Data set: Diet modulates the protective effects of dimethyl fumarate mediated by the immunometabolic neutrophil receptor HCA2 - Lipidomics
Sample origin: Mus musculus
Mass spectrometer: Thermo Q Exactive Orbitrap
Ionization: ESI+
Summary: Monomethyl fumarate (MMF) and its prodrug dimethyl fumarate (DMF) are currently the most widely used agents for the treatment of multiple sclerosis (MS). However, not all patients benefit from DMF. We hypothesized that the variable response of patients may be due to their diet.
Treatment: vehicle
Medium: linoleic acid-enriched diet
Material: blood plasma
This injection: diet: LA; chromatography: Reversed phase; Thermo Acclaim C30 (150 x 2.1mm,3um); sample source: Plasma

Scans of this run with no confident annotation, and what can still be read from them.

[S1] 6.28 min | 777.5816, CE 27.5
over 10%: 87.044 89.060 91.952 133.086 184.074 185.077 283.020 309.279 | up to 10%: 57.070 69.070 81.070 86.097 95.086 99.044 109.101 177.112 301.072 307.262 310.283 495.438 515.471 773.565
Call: A weak lead: PC 34:1;O, C42H82NO9P, [M+H]+. What was isolated is the M+1 isotope of that ion. The spectrum may be mixed.

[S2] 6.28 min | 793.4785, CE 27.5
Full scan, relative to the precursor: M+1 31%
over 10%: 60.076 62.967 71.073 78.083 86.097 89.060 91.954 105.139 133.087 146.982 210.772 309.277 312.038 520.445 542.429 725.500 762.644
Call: Low-mass fragments fit 89.060 C4H9O2+, 86.097 C5H12N+. Commonly read as 89.060 (polyethylene glycol unit), 86.097 (leucine or isoleucine immonium), though other structures fit.

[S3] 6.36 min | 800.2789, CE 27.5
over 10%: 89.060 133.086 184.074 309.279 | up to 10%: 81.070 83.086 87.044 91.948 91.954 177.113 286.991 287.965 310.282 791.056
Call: Low-mass fragments fit 89.060 C4H9O2+, 87.044 C4H7O2+. Commonly read as 89.060 (polyethylene glycol unit), though other structures fit. The spectrum may be mixed.

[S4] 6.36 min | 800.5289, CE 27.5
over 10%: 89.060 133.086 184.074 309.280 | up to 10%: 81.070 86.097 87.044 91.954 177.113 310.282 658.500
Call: C46H75NO8P+; most likely C46H74NO8P as [M+H]+. No structure assigned. Class: Glycerophospholipids. A better scan would help confirm this. The spectrum may be mixed.

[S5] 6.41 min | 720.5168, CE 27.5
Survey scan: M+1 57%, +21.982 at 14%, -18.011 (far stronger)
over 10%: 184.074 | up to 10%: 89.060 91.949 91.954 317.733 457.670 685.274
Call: Candidate ion formulas, none certain: C38H75NO9P+, score 0.22.

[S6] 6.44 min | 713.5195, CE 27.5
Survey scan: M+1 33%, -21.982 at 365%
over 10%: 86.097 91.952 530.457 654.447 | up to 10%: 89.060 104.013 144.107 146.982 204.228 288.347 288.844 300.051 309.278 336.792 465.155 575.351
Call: Precursor loses C3H9N to 654.447. Likely the lipid SM 32:1;O3 (C37H75N2O7P, [M+Na]+).

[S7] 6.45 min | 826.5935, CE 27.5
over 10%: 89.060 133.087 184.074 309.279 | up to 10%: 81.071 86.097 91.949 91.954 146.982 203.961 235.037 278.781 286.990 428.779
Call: Ion formula probably C46H85NO9P+. The spectrum may be mixed.

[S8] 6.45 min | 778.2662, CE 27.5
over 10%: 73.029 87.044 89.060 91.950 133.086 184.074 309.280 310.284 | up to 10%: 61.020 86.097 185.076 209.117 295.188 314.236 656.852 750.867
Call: Low-mass fragments fit 89.060 C4H9O2+, 87.044 C4H7O2+, 73.029 C3H5O2+. Commonly read as 89.060 (polyethylene glycol unit), though other structures fit. The spectrum may be mixed.

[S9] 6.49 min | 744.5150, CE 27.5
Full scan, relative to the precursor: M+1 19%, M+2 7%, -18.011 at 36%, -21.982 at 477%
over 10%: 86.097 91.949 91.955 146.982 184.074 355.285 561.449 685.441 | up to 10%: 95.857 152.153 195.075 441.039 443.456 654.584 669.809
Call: Precursor loses C3H9N to 685.441. A weak lead: PC 30:0;O, C38H76NO9P, [M+Na]+. This ion alone may not settle the call.

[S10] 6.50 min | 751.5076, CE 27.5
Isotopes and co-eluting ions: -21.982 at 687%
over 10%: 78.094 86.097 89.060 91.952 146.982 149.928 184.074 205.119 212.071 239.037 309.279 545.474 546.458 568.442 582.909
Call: Likely the lipid PC 32:3 (C40H74NO8P, [M+Na]+). What was isolated is the M+1 isotope of that ion.

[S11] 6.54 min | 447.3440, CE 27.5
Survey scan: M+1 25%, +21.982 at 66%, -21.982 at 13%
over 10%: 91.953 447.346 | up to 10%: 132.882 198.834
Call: Ion formula probably C26H48NaO4+.

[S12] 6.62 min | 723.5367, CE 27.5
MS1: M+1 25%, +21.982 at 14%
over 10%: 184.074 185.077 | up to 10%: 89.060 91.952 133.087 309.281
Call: A weak lead: PC 30:0;O, C38H76NO9P, [M+H]+. What was isolated is the M+1 isotope of that ion.

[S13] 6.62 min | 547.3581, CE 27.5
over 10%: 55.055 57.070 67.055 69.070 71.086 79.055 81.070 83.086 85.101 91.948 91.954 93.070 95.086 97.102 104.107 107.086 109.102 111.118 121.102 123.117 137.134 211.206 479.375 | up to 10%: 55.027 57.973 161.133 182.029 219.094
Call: Low-mass fragments fit 95.086 C7H11+, 81.070 C6H9+, 57.070 C4H9+. Candidate ion formulas, none certain: C27H51N2O9+, score 0.24. The spectrum may be mixed.

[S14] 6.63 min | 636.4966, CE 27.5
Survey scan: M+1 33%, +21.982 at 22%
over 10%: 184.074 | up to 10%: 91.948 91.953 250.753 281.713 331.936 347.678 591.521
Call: C34H71NO7P+; most likely C34H70NO7P as [M+H]+. No structure assigned. Class: Glycerophospholipids.

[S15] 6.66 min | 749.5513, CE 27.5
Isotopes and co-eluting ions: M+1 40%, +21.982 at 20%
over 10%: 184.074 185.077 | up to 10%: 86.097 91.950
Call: Likely the lipid PC 32:1;O (C40H78NO9P, [M+H]+). What was isolated is the M+1 isotope of that ion.

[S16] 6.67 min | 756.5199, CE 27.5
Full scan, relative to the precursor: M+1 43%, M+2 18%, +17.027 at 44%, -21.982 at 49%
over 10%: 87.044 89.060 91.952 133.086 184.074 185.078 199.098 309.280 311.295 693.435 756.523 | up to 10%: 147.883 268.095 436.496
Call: Low-mass fragments fit 89.060 C4H9O2+, 87.044 C4H7O2+. Commonly read as 89.060 (polyethylene glycol unit), though other structures fit.

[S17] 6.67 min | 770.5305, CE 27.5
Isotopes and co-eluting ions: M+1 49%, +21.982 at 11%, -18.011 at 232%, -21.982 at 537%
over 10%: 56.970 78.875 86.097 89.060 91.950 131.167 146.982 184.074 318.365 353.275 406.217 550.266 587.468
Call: Likely the lipid PC 32:1;O (C40H78NO9P, [M+Na]+). This ion alone may not settle the call.

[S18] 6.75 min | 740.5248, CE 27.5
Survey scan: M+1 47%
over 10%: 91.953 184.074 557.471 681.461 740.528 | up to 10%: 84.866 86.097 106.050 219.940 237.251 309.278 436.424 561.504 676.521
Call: Ion formula probably C41H75NO8P+. A better scan would help confirm this.

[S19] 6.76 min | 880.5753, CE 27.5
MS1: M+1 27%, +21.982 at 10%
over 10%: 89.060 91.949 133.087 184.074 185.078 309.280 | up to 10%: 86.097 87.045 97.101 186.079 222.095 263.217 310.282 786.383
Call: A weak lead: PC 44:12, C52H80NO8P, [M+H]+. What was isolated is the M+2 isotope of that ion.
